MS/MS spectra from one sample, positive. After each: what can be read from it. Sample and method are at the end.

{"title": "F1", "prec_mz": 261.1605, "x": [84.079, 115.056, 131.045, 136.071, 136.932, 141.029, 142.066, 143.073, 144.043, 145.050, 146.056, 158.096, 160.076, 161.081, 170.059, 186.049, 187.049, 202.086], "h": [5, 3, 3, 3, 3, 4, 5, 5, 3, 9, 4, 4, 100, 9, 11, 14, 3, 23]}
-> [M]+ of C15H21N2O2; best candidate, uncertain: COC(=O)C(Cc1c[nH]c2ccccc12)[N+](C)(C)C. Retention time: 2.7 min.
Structure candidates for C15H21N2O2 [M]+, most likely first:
- COC(=O)C(Cc1c[nH]c2ccccc12)[N+](C)(C)C (53%)
- other (47%)
Peak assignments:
- 202.086: C12H12NO2+
- 160.076: C10H10NO+
- 142.066: C10H8N+

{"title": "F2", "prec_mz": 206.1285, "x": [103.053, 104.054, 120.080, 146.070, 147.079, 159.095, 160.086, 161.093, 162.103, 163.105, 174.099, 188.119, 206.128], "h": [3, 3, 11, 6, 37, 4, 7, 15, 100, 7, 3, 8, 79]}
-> [M+H]+ of C11H15N3O; best candidate, uncertain: 2-(2-amino-5,6-dimethylbenzimidazol-1-yl)ethanol, Cc1cc2nc(N)n(CCO)c2cc1C. Likely class: Benzimidazoles. Retention time: 2.9 min.
Structure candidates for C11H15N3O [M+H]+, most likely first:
- 2-(2-amino-5,6-dimethylbenzimidazol-1-yl)ethanol, Cc1cc2nc(N)n(CCO)c2cc1C (68%)
- other (32%)
Peak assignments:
- 206.128: C11H16N3O+ (precursor)
- 188.119: C11H14N3+
- 162.103: C9H12N3+
- 160.086: C9H10N3+
- 146.070: C8H8N3+
- 120.080: C8H10N+

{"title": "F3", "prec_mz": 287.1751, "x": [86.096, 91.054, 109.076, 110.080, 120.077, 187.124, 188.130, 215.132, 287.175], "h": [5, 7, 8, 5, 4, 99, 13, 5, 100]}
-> C17H23N2O2+; most likely C17H22N2O2 as [M+H]+. No structure assigned. Retention time: 3.3 min.
Peak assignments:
- 287.175: C17H23N2O2+ (precursor)
- 187.124: C12H15N2+
- 109.076: C6H9N2+
- 91.054: C7H7+
- 86.096: C5H12N+

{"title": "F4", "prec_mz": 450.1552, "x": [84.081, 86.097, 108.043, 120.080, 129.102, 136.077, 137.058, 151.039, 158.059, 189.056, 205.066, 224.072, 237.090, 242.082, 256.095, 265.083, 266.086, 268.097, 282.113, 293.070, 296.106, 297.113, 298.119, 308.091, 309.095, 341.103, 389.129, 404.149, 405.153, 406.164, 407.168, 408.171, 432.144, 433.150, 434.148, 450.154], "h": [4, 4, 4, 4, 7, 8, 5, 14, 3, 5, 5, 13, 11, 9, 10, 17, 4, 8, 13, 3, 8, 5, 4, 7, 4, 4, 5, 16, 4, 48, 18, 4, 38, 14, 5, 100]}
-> Tentative composition C25H24NO7+. Retention time: 3.3 min.
Peak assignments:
- 450.154: C25H24NO7+ (precursor)
- 432.144: C25H22NO6+
- 406.164: C24H24NO5+
- 404.149: C24H22NO5+
- 341.103: C19H17O6+
- 309.095: C15H17O7+
- 308.091: C18H14NO4+
- 297.113: C18H17O4+
- 296.106: C21H14NO+
- 282.113: C17H16NO3+
- 268.097: C16H14NO3+
- 265.083: C17H13O3+
- 256.095: C15H14NO3+
- 242.082: C14H12NO3+
- 237.090: C16H13O2+
- 224.072: C14H10NO2+
- 205.066: C15H9O+
- 189.056: C11H9O3+
- 158.059: C10H8NO+
- 151.039: C8H7O3+
- 137.058: C8H9O2+
- 136.077: C8H10NO+
- 120.080: C8H10N+
- 86.097: C5H12N+
- 84.081: C5H10N+

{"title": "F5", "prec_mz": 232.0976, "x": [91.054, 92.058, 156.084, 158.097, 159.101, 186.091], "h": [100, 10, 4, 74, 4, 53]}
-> C13H14NO3+; most likely C13H13NO3 as [M+H]+. No structure assigned. Retention time: 3.5 min.
Structure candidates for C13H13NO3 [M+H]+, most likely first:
- O=C(O)C(Cc1ccccc1)N1CC=CC1=O (in silico) (9%)
- O=C(O)C1CCC(=O)N1C=Cc1ccccc1 (in silico) (4%)
- 1-benzyl-3-oxa-8-azabicyclo[3.2.1]octane-2,4-dione, O=C1OC(=O)C2(Cc3ccccc3)CCC1N2 (4%)
- other (83%)
Peak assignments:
- 186.091: C12H12NO+
- 158.097: C11H12N+
- 91.054: C7H7+

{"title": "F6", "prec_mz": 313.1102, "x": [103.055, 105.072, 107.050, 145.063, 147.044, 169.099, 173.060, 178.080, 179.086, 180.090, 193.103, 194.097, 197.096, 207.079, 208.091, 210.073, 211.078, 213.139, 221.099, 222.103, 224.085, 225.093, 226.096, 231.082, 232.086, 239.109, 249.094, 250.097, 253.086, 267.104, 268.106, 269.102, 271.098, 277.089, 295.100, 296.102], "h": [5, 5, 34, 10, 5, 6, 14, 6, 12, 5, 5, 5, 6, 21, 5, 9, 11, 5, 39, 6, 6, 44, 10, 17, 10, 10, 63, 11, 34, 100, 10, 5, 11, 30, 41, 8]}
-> C18H17O5+; most likely C18H16O5 as [M+H]+. No structure assigned. Retention time: 3.6 min.
Peak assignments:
- 295.100: C18H15O4+
- 277.089: C18H13O3+
- 271.098: C16H15O4+
- 267.104: C17H15O3+
- 253.086: C16H13O3+
- 239.109: C16H15O2+
- 231.082: C17H11O+
- 225.093: C15H13O2+
- 221.099: C16H13O+
- 207.079: C15H11O+
- 197.096: C14H13O+
- 193.103: C15H13+
- 179.086: C14H11+
- 173.060: C11H9O2+
- 147.044: C9H7O2+
- 107.050: C7H7O+
- 105.072: C8H9+
- 103.055: C8H7+

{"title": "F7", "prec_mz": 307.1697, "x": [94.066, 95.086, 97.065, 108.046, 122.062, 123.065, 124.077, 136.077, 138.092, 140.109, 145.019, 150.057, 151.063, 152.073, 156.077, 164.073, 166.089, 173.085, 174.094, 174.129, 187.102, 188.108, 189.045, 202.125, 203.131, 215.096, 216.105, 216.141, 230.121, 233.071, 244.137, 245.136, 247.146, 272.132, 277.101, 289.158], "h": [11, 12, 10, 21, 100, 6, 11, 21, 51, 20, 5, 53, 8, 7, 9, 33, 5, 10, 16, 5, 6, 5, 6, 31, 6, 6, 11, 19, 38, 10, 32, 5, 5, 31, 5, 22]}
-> Tentative composition C13H27N2O4S+. Retention time: 3.8 min.
Peak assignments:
- 289.158: C13H25N2O3S+
- 272.132: C13H22NO3S+
- 247.146: C11H23N2O2S+
- 244.137: C12H22NO2S+
- 230.121: C11H20NO2S+
- 216.141: C11H22NOS+
- 216.105: C10H18NO2S+
- 188.108: C12H14NO+
- 174.129: C12H16N+
- 166.089: C6H16NO2S+
- 164.073: C6H14NO2S+
- 150.057: C5H12NO2S+
- 140.109: C8H14NO+
- 138.092: C8H12NO+
- 136.077: C8H10NO+
- 124.077: C7H10NO+
- 108.046: C6H6NO+
- 97.065: C6H9O+
- 95.086: C7H11+
- 94.066: C6H8N+

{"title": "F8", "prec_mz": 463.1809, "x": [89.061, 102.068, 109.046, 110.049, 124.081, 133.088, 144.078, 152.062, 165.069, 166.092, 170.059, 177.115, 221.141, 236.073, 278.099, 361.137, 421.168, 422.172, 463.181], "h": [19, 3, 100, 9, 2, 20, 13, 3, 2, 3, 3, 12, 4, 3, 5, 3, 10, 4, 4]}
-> [M+H]+ of C20H23FN6O6, probably CC(=O)NNC(=O)C(=O)NC(C)(C)c1nc(C(=O)NCc2ccc(F)cc2)c(O)c(=O)n1C. Retention time: 4.2 min.
Structure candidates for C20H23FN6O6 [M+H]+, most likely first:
- CC(=O)NNC(=O)C(=O)NC(C)(C)c1nc(C(=O)NCc2ccc(F)cc2)c(O)c(=O)n1C (75%)
- other (25%)
Peak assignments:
- 421.168: C18H22FN6O5+
- 144.078: C5H10N3O2+
- 109.046: C7H6F+ fluorobenzyl
- 89.061: C4H9O2+

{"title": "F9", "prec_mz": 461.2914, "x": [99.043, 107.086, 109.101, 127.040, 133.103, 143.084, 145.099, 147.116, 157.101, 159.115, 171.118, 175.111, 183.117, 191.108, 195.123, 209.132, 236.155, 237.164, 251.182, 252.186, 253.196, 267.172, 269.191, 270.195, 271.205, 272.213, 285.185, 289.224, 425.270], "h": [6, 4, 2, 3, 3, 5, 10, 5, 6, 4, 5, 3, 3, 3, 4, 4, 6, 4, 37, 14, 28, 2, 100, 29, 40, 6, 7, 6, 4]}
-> C27H41O6+; most likely C27H40O6 as [M+H]+. No structure assigned. Likely class: Steroids and steroid derivatives. Retention time: 5.4 min.
Peak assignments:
- 425.270: C27H37O4+
- 285.185: C19H25O2+
- 271.205: C19H27O+
- 269.191: C19H25O+
- 253.196: C19H25+
- 251.182: C19H23+
- 237.164: C18H21+
- 171.118: C13H15+
- 157.101: C12H13+
- 147.116: C11H15+
- 143.084: C11H11+
- 107.086: C8H11+
- 99.043: C5H7O2+

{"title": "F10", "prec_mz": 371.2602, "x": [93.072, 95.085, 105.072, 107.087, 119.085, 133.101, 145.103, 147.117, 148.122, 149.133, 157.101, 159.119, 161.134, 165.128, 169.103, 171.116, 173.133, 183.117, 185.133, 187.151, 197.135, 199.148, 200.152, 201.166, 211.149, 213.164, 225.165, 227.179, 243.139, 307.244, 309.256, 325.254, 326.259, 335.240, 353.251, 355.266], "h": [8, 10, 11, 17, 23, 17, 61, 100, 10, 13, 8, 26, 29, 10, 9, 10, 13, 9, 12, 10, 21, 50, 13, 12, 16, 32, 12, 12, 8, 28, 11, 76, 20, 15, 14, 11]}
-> The ion is C24H35O3+. Likely class: Steroids and steroid derivatives. A better scan would help confirm this. Retention time: 5.7 min.
Peak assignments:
- 353.251: C24H33O2+
- 335.240: C24H31O+
- 325.254: C23H33O+
- 309.256: C23H33+
- 307.244: C23H31+
- 243.139: C16H19O2+
- 227.179: C17H23+
- 225.165: C17H21+
- 213.164: C16H21+
- 211.149: C16H19+
- 201.166: C15H21+
- 199.148: C15H19+
- 197.135: C15H17+
- 185.133: C14H17+
- 183.117: C14H15+
- 173.133: C13H17+
- 171.116: C13H15+
- 169.103: C13H13+
- 165.128: C11H17O+
- 161.134: C12H17+
- 159.119: C12H15+
- 157.101: C12H13+
- 149.133: C11H17+
- 147.117: C11H15+
- 145.103: C11H13+
- 133.101: C10H13+
- 119.085: C9H11+
- 107.087: C8H11+
- 105.072: C8H9+
- 95.085: C7H11+

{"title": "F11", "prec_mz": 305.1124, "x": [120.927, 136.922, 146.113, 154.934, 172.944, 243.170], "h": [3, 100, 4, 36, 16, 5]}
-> Tentative composition C18H18NaO3+. Another ion of the same compound would help confirm this. Much of the strong signal is not assigned to this ion. Retention time: 5.8 min.

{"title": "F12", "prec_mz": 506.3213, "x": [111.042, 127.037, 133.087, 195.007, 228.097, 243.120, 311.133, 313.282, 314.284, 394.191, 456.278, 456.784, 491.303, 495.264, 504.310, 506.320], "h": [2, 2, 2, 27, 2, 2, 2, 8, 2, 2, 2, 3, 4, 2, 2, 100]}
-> C30H45NNaO4+; most likely C30H45NO4 as [M+Na]+. No structure assigned. Another ion of the same compound would help confirm this. Retention time: 6.5 min.
Peak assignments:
- 506.320: C30H45NNaO4+ (precursor)
- 228.097: C12H15NNaO2+
- 127.037: C4H8NaO3+
- 111.042: C4H8NaO2+

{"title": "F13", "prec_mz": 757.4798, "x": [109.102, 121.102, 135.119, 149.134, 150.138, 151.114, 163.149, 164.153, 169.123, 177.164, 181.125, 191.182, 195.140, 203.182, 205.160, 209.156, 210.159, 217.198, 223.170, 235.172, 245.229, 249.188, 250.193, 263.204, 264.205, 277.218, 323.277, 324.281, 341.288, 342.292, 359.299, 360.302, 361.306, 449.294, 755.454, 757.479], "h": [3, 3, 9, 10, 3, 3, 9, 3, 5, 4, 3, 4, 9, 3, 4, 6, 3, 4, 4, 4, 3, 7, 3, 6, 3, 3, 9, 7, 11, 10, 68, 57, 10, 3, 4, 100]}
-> C38H70NaO13+; most likely C38H70O13 as [M+Na]+. No structure assigned. Another ion of the same compound would help confirm this. Retention time: 6.8 min.
Peak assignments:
- 757.479: C38H70NaO13+ (precursor)
- 359.299: C24H39O2+
- 341.288: C24H37O+
- 323.277: C24H35+
- 277.218: C18H29O2+
- 263.204: C17H27O2+
- 249.188: C16H25O2+
- 245.229: C18H29+
- 223.170: C14H23O2+
- 217.198: C16H25+
- 209.156: C13H21O2+
- 205.160: C14H21O+
- 203.182: C15H23+
- 195.140: C12H19O2+
- 177.164: C13H21+
- 169.123: C10H17O2+
- 163.149: C12H19+
- 151.114: C10H15O+
- 149.134: C11H17+
- 135.119: C10H15+
- 121.102: C9H13+
- 109.102: C8H13+

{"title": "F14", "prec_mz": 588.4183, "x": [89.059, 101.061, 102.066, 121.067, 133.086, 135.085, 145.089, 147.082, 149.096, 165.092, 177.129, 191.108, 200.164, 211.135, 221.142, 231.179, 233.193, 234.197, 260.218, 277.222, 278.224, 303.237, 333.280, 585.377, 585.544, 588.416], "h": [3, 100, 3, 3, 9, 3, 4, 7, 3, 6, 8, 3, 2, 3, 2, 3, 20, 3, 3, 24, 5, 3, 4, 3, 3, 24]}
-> Tentative composition C31H58NO9+. A better scan would help confirm this. Retention time: 7.5 min.
Peak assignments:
- 588.416: C31H58NO9+ (precursor)
- 333.280: C22H37O2+
- 177.129: C12H17O+
- 165.092: C10H13O2+
- 147.082: C10H11O+
- 101.061: C5H9O2+

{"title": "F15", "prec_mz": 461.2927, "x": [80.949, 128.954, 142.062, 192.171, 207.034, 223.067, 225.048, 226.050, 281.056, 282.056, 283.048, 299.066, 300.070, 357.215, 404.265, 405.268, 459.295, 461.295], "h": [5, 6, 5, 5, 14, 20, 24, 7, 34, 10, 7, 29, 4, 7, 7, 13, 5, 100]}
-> Likely siloxane background ion. A better scan would help confirm this. Retention time: 7.6 min.

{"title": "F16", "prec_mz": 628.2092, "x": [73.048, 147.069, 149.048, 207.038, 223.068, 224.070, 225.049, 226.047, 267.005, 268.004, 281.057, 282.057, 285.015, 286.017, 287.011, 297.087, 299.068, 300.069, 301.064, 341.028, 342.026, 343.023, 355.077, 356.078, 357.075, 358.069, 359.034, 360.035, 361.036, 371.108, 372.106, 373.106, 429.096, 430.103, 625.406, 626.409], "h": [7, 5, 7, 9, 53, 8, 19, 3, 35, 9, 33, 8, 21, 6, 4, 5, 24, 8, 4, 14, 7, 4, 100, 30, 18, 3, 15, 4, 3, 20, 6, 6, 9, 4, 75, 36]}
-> Likely siloxane background ion. Retention time: 8.8 min.

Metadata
Organism or sample type: Homo sapiens
MS platform: maXis
Preparation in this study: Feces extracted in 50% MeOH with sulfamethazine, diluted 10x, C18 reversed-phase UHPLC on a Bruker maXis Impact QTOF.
Sample metadata: clinical group: HIV infection with opioid and methamphetamine addiction; material: feces; treatment: with buffer; method: C18 RP-UHPLC, Bruker maXis Impact; extract: 50% methanol
Study: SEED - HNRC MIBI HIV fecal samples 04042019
Tags: CMI, SEED, HIV, fecal, Human
